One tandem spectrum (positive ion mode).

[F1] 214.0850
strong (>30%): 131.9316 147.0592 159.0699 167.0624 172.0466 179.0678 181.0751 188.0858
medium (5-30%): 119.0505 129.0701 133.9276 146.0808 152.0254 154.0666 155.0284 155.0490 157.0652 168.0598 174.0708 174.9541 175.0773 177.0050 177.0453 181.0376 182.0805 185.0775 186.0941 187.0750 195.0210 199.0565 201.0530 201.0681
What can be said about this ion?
Precursor loses HCN to 187.0750. By mass alone: 129.0701 C10H9+. Observed at 3.2 min.

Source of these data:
Source: Lecanicillium psalliotae
Acquired on: Xevo TQ MS
Study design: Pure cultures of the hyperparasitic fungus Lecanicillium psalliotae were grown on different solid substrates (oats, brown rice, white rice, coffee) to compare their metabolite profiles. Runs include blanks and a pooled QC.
Sample metadata: strain: H35; medium: oats
Dataset: L psaliote H35 pure compared on three substrates
